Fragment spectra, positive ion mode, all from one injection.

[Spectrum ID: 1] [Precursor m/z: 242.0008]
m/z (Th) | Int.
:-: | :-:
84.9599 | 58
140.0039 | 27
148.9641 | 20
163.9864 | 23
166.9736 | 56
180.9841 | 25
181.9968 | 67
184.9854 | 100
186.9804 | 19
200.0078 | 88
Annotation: No annotation. Retention time: 0.2 min.

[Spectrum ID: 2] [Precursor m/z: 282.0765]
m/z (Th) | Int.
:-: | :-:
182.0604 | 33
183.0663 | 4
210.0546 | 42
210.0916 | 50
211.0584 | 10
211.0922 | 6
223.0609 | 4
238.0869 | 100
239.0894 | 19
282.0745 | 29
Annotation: C16H12NO4+; most likely C16H11NO4 as [M+H]+. No structure assigned. Estimated probability 0.80. Retention time: 0.6 min.
Annotated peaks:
182.0604 = C12H8NO+
210.0546 = C13H8NO2+ (loss of C3H4O2)
210.0916 = C14H12NO+ (loss of C2O3)
238.0869 = C15H12NO2+ (loss of CO2)
282.0745 = precursor

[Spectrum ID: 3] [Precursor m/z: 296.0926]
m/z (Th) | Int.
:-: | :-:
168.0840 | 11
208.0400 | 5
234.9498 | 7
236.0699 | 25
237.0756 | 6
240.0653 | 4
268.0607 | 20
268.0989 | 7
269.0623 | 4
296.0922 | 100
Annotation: Tentative composition C17H14NO4+. Estimated probability 0.70. Retention time: 2.2 min.
Annotated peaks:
236.0699 = C15H10NO2+ (loss of C2H4O2)
240.0653 = C14H10NO3+ (loss of C3H4O)
268.0607 = C15H10NO4+ (loss of C2H4)
268.0989 = C16H14NO3+ (loss of CO)
296.0922 = precursor

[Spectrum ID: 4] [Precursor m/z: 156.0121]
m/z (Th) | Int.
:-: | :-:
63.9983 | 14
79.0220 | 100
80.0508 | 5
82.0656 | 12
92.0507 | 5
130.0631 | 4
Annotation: Composition C6H6NO2S+; not identified further. Some main peaks are unassigned, so the spectrum may be mixed. Retention time: 2.8 min.

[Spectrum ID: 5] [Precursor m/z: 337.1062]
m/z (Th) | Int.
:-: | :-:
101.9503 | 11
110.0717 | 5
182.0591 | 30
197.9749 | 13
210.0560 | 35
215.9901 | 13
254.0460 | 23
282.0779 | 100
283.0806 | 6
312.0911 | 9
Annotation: Reads as metal adduct ion. Estimated probability 0.50. Retention time: 2.9 min.

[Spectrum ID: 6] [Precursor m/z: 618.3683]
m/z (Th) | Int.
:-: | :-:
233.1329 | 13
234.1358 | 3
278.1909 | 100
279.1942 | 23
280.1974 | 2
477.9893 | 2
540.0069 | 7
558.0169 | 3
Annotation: Candidate ion formulas, none certain: C27H56NO14+ 0.52. Top candidate: [M+NH4]+ of C27H52O14. Under C27H56NO14+: assigned ions: 278.1909 C20H24N+, 233.1329 C18H17+. Retention time: 3.8 min.

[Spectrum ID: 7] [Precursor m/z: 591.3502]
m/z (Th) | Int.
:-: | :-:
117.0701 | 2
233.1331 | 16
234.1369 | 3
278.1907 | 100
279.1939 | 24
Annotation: Candidate ion formulas, none certain: C28H51N2O11+ 0.09. Retention time: 3.8 min.

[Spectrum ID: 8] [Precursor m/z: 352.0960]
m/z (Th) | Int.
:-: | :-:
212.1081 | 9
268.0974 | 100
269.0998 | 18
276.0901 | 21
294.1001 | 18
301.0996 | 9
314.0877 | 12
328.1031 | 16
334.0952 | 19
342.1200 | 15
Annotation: Likely Coumarin 314, CCOC(=O)c1cc2cc3c4c(c2oc1=O)CCCN4CCC3 (C18H19NO4, [M+K]+). Class: Coumarins and derivatives. Estimated probability 0.85. Retention time: 4.5 min.
Annotated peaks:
212.1081 = C14H14NO+
268.0974 = C16H14NO3+ (*C(=O)c1cc2cc3c4c(c2oc1=O)CCCN4CCC3)
276.0901 = C17H17KO+•
Chance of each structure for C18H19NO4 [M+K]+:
0.85 Coumarin 314, CCOC(=O)c1cc2cc3c4c(c2oc1=O)CCCN4CCC3
0.15 something else

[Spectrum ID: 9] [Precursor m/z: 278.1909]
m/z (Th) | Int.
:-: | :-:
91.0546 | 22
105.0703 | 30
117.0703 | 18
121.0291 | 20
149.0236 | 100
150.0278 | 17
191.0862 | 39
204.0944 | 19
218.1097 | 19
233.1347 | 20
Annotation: Composition C20H24N+; not identified further. Class: Dibenzocycloheptenes. Estimated probability 1.00. Retention time: 5.3 min.
Annotated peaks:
91.0546 = C7H7+
105.0703 = C8H9+
117.0703 = C9H9+
191.0862 = C15H11+ (loss of C5H13N)
204.0944 = C16H12+•
218.1097 = C17H14+•
233.1347 = C18H17+ (loss of C2H7N)

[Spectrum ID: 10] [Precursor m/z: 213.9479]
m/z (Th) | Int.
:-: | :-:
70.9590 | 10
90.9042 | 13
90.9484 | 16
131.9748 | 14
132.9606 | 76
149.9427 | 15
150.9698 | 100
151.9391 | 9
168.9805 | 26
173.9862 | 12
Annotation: Reads as inorganic or metal-containing ion. Estimated probability 0.80. Retention time: 9.6 min.

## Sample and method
Instrument: impact HD
Study design: Four human gut bacteria were grown anaerobically for 48 h in diluted BHI medium, some with a mix of reference chemical compounds added. Extracts were analysed by LC-MS/MS to find microbial biotransformation of the compounds. Uninoculated medium controls are included.
This injection: run type: pooled QC
Data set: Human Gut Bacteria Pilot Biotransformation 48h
